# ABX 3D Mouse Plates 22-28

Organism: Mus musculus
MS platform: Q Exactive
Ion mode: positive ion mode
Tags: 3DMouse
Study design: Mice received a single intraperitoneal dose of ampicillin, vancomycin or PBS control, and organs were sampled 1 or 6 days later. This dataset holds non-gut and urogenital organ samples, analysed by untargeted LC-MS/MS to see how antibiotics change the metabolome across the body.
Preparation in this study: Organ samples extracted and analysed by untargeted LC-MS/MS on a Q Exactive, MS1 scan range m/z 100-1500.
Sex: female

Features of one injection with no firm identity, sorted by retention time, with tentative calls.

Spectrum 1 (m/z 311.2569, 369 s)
311.257 100 C19H35O3+ (precursor)
69.070 43 C5H9+
83.086 37 C6H11+
81.070 30 C6H9+
55.055 23 C4H7+
97.101 23 C7H13+
95.086 20 C7H11+
67.054 20 C5H7+
121.101 20 C9H13+
93.070 17 C7H9+
57.034 15 C3H5O+
57.070 12 C4H9+
109.101 11 C8H13+
135.116 10 C10H15+
79.054 9 C6H7+
107.085 6 C8H11+
111.117 6 C8H15+
237.221 5 C16H29O+ (loss of C3H6O2)
123.117 5 C9H15+
97.065 5 C6H9O+
71.086 4 C5H11+
213.956 3
149.133 3 C11H17+
111.080 3 C7H11O+
263.933 3
278.228 3
219.211 2 C16H27+ (loss of C3H8O3)
Result: Tentatively the lipid MG 16:1 (C19H36O4, [M+H-H2O]+).

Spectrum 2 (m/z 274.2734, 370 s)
274.274 100 C16H36NO2+ (precursor)
88.076 11 C4H10NO+
106.086 6 C4H12NO2+
84.960 4
256.264 4 C16H34NO+ (loss of H2O)
217.952 3
268.082 3
57.070 3 C4H9+
163.003 3
163.210 3
70.065 3 C4H8N+
79.907 2
53.913 2
Result: Tentatively Lauryldiethanolamine, CCCCCCCCCCCCN(CCO)CCO or a related isomer (C16H35NO2, [M+H]+).
Possible structures (probability): Lauryldiethanolamine, CCCCCCCCCCCCN(CCO)CCO as [M+H]+: 0.34; Palmitic acid, CCCCCCCCCCCCCCCC(=O)O as [M+NH4]+: 0.27; other: 0.39

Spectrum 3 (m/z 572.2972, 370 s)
184.073 100 C5H15NO4P+
88.039 99 C3H6NO2+
104.107 99 C5H14NO+
106.050 65 C3H8NO3+
387.289 59 C25H39O3+
98.984 41 H4O4P+
81.070 31 C6H9+
67.055 30 C5H7+
93.070 27 C7H9+
86.096 25 C5H12N+
173.021 22 C3H10O6P+
95.085 22 C7H11+
91.054 21 C7H7+
185.077 21
131.085 21 C10H11+
119.086 20 C9H11+
105.070 19 C8H9+
60.045 18 C2H6NO+
79.054 18 C6H7+
105.110 17
107.086 17 C8H11+
145.101 15 C11H13+
133.101 15 C10H13+
155.010 15 C3H8O5P+
121.101 12 C9H13+
125.000 12 C2H6O4P+
173.133 11 C13H17+
159.117 10 C12H15+
Result: Tentatively the lipid LPS 22:5 (C28H46NO9P, [M+H]+).

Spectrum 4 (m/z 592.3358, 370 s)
104.107 100 C5H14NO+
86.096 18 C5H12N+
533.263 17 C27H43NaO7P+ (loss of C3H9N)
146.982 17 C2H5NaO4P+
534.267 3
Result: Probably LPC 22:5, C30H52NO7P, as [M+Na]+.

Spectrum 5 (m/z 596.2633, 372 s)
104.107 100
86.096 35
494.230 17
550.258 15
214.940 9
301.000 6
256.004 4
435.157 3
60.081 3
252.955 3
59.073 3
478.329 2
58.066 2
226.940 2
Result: Losses from the precursor: CH2O2 to 550.258. Small ions: 104.107 C5H14NO+, 86.096 C5H12N+.

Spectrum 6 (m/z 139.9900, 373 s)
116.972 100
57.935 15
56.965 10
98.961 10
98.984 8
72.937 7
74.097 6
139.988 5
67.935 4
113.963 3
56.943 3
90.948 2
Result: Likely inorganic or metal-containing ion.

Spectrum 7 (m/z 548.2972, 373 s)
88.039 100 C3H6NO2+
363.289 85 C23H39O3+
106.050 69 C3H8NO3+
184.073 56 C5H15NO4P+
104.107 50 C5H14NO+
81.070 41 C6H9+
95.086 33 C7H11+
98.984 29 H4O4P+
93.070 25 C7H9+
67.054 24 C5H7+
121.101 22 C9H13+
173.021 21 C3H10O6P+
109.101 19 C8H13+
60.045 16 C2H6NO+
86.096 16 C5H12N+
289.252 15 C20H33O+
185.077 15
155.010 15 C3H8O5P+
79.054 15 C6H7+
107.085 14 C8H11+
69.070 13 C5H9+
91.054 7 C7H7+
123.117 7 C9H15+
83.086 7 C6H11+
131.085 6 C10H11+
133.101 6 C10H13+
105.070 6 C8H9+
119.086 6 C9H11+
Result: Tentatively the lipid LPS 20:3 (C26H46NO9P, [M+H]+).

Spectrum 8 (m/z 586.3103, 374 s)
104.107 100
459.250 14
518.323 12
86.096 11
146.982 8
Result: Small ions: 104.107 C5H14NO+, 86.096 C5H12N+. Candidate ion formulas, none certain: C31H44N3O8+ (80% of fragment height).

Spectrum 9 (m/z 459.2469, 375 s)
459.246 100 C21H41NaO7P+ (precursor)
146.981 72 C2H5NaO4P+
313.273 17 C19H37O3+
67.054 7 C5H7+
Result: The ion is C21H41NaO7P+. A better scan would help confirm this.

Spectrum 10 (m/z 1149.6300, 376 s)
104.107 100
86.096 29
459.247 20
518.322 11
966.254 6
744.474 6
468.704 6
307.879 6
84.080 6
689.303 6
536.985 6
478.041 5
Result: Small ions: 104.107 C5H14NO+, 86.096 C5H12N+, 84.080 C5H10N+.

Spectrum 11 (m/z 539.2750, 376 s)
155.010 100 C3H8O5P+
311.236 65 C22H31O+
98.984 44 H4O4P+
293.226 42 C22H29+
385.273 31 C25H37O3+
213.163 25 C16H21+
184.073 24 C9H12O4+•
104.106 20
199.148 12 C15H19+
269.227 10 C20H29+
81.070 10 C6H9+
145.101 10 C11H13+
131.086 10 C10H11+
185.132 9 C14H17+
159.117 8 C12H15+
67.055 8 C5H7+
227.179 7 C17H23+
187.148 7 C14H19+
95.086 7 C7H11+
117.070 7 C9H9+
129.070 6 C10H9+
129.054 6 C6H9O3+
143.085 6 C11H11+
438.302 6
438.966 6
73.970 5
52.043 5
Result: Ion formula probably C28H44O8P+. Another ion of the same compound would help confirm this.

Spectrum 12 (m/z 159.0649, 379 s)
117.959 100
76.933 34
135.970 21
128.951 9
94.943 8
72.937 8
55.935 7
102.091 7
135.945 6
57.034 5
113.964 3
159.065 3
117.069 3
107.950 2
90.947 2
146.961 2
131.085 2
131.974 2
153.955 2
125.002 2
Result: Ion C7H11O4+, likely [M+H]+ of C7H10O4; structure open. Some main peaks are unassigned, so the spectrum may be mixed.

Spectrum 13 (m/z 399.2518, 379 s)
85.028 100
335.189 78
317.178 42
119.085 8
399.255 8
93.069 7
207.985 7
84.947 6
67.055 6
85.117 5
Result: Ion formula probably C25H35O4+. A better scan would help confirm this.

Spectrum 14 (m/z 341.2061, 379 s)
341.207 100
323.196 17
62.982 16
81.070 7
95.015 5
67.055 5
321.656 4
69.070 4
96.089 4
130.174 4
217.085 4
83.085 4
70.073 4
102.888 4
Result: Losses from the precursor: H2O to 323.196. Small ions: 83.085 C6H11+, 81.070 C6H9+, 69.070 C5H9+, 67.055 C5H7+.

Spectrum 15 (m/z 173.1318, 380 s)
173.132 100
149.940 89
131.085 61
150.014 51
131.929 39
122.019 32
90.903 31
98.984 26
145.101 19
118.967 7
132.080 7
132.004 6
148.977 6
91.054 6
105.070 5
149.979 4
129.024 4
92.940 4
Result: Ion formula probably C13H17+. Some main peaks are unassigned, so the spectrum may be mixed.

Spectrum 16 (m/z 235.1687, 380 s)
235.169 100 C15H23O2+ (precursor)
179.106 27 C11H15O2+ (loss of C4H8)
57.070 20 C4H9+
123.044 2 C7H7O2+
84.960 1
193.929 1
213.083 1
Result: [M+H]+ of C15H22O2, probably 3,5-Ditert-butyl-4-hydroxybenzaldehyde, CC(C)(C)c1cc(C=O)cc(C(C)(C)C)c1O.
Possible structures for C15H22O2 [M+H]+ (probability): 3,5-Ditert-butyl-4-hydroxybenzaldehyde, CC(C)(C)c1cc(C=O)cc(C(C)(C)C)c1O: 0.88; 3,5-Di-tert-butylsalicylaldehyde, CC(C)(C)c1cc(C=O)c(O)c(C(C)(C)C)c1: 0.06; other: 0.06

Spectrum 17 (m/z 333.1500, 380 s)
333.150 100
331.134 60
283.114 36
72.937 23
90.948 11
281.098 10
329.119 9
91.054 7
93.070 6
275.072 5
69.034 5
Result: Small ions: 93.070 C7H9+, 91.054 C7H7+, 69.034 C4H5O+.

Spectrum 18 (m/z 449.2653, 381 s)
155.010 100 C5H8KO3+
137.000 88 C5H6KO2+
313.273 69 C19H37O3+
449.266 47 C24H42KO5+ (precursor)
98.984 40 C2H4KO2+
57.070 34 C4H9+
95.085 26 C7H11+
71.086 26 C5H11+
57.034 19 C3H5O+
81.070 18 C6H9+
193.026 17 C8H10KO3+
211.037 17 C8H12KO4+
85.101 15 C6H13+
109.101 14 C8H13+
83.085 12 C6H11+
69.070 11 C5H9+
67.054 6 C5H7+
97.101 4 C7H13+
85.028 4 C4H5O2+
314.276 4
123.116 3
149.171 3
266.106 2
Result: Ion formula probably C24H42KO5+. Another ion of the same compound would help confirm this.

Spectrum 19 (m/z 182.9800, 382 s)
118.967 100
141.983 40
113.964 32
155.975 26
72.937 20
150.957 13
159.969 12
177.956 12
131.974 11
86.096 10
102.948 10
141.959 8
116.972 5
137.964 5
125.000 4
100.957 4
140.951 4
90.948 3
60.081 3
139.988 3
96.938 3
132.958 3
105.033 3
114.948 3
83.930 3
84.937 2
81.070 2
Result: Likely inorganic or metal-containing ion.
